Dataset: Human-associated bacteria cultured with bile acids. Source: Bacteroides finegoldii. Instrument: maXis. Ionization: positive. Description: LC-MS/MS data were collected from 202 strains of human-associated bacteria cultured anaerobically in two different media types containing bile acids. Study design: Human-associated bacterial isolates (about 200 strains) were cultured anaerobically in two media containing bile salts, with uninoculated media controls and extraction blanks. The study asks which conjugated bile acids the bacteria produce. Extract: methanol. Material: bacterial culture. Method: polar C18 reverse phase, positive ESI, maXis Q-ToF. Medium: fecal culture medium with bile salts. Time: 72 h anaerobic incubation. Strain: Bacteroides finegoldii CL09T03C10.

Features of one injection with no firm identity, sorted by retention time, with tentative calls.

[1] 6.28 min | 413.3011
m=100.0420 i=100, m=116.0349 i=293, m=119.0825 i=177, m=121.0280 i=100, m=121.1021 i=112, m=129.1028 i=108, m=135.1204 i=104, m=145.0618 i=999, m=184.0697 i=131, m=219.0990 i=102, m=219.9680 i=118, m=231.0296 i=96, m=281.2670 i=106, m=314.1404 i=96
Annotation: Best ion formula, uncertain: C22H41N2O5+.
Annotated peaks: 219.0990 C8H15N2O5+ (C14H26 lost); 145.0618 C5H9N2O3+; 129.1028 C6H13N2O+; 121.1021 C9H13+; 119.0825 C4H11N2O2+; 116.0349 C4H6NO3+

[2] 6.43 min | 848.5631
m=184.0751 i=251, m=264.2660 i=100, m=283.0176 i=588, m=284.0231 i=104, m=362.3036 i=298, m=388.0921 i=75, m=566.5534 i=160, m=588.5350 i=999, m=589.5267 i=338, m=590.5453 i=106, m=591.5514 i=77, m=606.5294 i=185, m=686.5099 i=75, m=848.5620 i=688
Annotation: A weak lead: PI-Cer 36:0;O3, C42H84NO12P, [M+Na]+.
Annotated peaks: 848.5620 precursor; 566.5534 C36H72NO3+; 362.3036 C21H41NNaO2+

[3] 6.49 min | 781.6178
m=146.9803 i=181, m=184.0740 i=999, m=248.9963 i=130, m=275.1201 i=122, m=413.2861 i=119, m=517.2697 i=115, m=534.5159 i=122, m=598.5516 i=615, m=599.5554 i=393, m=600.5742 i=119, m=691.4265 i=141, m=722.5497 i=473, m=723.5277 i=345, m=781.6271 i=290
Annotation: A weak lead: SM 40:4;O2, C45H85N2O6P, [M+H]+. This scan alone may not settle the call.
Annotated peaks: 781.6271 precursor; 722.5497 C42H77NO6P+ (C3H9N lost); 600.5742 C40H74NO2+ (C5H12NO4P lost); 413.2861 C30H37O+; 184.0740 C5H15NO4P+

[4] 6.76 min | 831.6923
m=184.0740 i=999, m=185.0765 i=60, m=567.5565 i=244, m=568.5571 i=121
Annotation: C47H96N2O7P+; most likely C47H95N2O7P as [M+H]+. No structure assigned.
Annotated peaks: 184.0740 C5H15NO4P+

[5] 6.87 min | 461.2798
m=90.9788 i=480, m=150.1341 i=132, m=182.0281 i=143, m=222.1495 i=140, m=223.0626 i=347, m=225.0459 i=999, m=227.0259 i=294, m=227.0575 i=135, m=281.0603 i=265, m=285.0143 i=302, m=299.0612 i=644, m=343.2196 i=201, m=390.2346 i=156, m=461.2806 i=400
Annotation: Unknown.

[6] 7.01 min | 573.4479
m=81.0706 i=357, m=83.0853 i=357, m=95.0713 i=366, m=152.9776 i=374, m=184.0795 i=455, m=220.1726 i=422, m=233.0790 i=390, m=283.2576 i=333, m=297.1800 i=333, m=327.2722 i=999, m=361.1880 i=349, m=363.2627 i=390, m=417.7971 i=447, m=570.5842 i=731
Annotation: Fragments with one fitting formula: 83.0853 C6H11+, 81.0706 C6H9+.

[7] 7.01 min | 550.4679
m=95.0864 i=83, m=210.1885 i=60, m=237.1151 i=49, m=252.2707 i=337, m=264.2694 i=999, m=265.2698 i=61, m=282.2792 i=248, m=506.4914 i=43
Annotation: Ranked ion formulas (unconfirmed): C30H64NO7+ 0.62. If C30H64NO7+: assigned ions: 282.2792 C18H36NO+, 264.2694 C18H34N+, 252.2707 C17H34N+, 95.0864 C7H11+.
